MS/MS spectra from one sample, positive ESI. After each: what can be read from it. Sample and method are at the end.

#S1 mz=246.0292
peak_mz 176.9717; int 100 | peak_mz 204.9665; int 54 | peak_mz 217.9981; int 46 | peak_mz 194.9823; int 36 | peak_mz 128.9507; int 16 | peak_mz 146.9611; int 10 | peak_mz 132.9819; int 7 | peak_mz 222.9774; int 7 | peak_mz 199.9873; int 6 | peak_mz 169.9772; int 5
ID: Likely inorganic or metal-containing ion. Confidence 0.80. Elutes at 1606 s.

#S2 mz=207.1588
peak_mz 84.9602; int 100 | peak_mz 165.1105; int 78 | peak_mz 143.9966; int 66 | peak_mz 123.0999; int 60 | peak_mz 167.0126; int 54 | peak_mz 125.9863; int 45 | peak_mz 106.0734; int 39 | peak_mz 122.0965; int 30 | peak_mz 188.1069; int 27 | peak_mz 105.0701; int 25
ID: Best ion formula, uncertain: C10H23O4+. Another ion of the same compound would help confirm this. Some main peaks are unassigned, so the spectrum may be mixed. Elutes at 1613 s.

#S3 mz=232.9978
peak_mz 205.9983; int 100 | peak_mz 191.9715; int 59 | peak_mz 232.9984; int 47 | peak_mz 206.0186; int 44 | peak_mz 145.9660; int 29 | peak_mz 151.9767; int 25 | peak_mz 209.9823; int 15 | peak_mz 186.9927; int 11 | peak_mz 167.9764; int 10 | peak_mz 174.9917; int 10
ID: Likely inorganic or metal-containing ion. Confidence 0.80. Elutes at 1608 s.

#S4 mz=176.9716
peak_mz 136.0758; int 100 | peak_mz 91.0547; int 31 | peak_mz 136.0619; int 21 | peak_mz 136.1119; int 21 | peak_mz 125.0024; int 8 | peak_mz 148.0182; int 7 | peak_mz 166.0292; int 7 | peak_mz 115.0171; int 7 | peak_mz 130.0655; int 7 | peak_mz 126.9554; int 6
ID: No confident formula. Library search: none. Elutes at 1601 s.

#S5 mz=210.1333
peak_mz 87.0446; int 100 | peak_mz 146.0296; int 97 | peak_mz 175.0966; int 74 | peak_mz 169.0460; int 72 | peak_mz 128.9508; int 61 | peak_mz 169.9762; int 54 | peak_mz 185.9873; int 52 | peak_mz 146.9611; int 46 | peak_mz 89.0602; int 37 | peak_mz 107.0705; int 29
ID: Losses from the precursor: H2O + NH3 to 175.0966. Main product ions: 175.0966 C8H15O4+, 89.0602 C4H9O2+, 87.0446 C4H7O2+. C8H20NO5+; most likely C8H16O5 as [M+NH4]+. No structure assigned. Some main peaks are unassigned, so the spectrum may be mixed. Elutes at 1612 s.

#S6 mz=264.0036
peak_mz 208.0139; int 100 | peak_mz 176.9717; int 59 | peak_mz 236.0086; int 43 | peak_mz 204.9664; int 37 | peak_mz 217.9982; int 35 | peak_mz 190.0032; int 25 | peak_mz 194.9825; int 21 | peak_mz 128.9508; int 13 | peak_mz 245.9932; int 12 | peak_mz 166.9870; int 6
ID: Likely inorganic or metal-containing ion. Confidence 0.80. Elutes at 1609 s.

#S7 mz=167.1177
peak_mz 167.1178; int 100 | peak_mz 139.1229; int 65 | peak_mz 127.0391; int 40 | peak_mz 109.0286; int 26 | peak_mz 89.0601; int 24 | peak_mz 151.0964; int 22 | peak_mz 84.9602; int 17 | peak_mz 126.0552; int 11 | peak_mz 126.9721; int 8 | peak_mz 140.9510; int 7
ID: Losses from the precursor: CO to 139.1229. Best ion formula, uncertain: C9H15N2O+. The call may need more than this one scan. Elutes at 1605 s.

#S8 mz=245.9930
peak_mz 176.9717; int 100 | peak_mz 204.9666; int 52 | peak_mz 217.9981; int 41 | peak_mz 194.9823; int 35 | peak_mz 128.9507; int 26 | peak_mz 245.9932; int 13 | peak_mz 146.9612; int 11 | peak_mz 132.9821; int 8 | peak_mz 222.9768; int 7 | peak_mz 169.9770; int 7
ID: Likely inorganic or metal-containing ion. Confidence 0.80. Elutes at 1604 s.

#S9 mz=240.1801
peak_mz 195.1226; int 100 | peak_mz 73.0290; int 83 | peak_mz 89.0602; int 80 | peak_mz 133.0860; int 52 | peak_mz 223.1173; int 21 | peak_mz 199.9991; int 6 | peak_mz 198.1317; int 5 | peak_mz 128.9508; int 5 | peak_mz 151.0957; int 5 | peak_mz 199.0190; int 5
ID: Losses from the precursor: C2H7N to 195.1226. Assigned ions: 195.1226 C8H19O5+, 151.0957 C6H15O4+, 89.0602 C4H9O2+, 73.0290 C3H5O2+. [M+NH4]+ of C10H22O5, probably 3,6,9,12-Tetraoxatetradecan-1-ol, CCOCCOCCOCCOCCO. Likely class: Organooxygen compounds. Confidence 0.75. Elutes at 1604 s.
Chance of each structure for C10H22O5 [M+NH4]+: 3,6,9,12-Tetraoxatetradecan-1-ol, CCOCCOCCOCCOCCO: 0.75; not listed: 0.25

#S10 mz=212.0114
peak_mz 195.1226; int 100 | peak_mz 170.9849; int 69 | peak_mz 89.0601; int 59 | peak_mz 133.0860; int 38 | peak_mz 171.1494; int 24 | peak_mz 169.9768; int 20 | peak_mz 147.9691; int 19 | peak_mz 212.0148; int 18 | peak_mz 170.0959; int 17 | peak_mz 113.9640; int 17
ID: Likely metal adduct ion. Confidence 0.66. Elutes at 1605 s.

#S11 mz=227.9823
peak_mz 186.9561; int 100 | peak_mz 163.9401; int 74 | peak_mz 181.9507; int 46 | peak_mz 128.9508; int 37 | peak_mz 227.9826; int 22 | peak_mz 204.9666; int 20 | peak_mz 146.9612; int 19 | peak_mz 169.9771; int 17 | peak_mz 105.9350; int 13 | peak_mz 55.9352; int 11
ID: Likely inorganic or metal-containing ion. Confidence 0.80. Elutes at 1604 s.

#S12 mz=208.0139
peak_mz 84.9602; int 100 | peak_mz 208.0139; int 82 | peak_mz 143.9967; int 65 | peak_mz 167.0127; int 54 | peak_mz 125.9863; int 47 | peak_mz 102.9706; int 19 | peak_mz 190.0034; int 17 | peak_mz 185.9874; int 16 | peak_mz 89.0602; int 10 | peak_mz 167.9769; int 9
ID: Probably not a sample metabolite as such: calcium adduct ion, CaC5H9N2O3Na+. Confidence 0.60. Elutes at 1612 s.

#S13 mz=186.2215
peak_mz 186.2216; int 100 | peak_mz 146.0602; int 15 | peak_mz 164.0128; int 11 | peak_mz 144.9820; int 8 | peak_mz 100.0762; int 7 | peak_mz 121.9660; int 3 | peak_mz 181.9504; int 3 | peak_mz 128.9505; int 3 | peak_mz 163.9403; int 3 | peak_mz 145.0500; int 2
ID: Best ion formula, uncertain: C12H28N+. Elutes at 1607 s.

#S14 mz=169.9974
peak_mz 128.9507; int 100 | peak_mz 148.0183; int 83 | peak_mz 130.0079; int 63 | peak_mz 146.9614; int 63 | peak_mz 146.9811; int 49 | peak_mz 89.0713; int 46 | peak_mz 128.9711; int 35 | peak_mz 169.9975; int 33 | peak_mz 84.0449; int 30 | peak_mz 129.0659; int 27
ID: No confident formula. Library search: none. Elutes at 1613 s.

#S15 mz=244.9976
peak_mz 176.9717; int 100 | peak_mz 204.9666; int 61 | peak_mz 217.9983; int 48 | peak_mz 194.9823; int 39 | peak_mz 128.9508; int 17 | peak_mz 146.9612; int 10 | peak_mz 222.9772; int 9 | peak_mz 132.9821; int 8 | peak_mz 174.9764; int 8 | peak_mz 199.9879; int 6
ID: Probably not a sample metabolite as such: iron adduct ion, FeC7H11NO5+. Confidence 0.86. Elutes at 1612 s.

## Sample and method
The study covers: Maribacter ulvicola strain DSM 15366, Algoriphagus sp. PR1, Zobellia uliginosa, Labrenzia sp. 011
Extract: SPE with methanol steps (20, 50, 100%)
Medium: marine broth
Dataset: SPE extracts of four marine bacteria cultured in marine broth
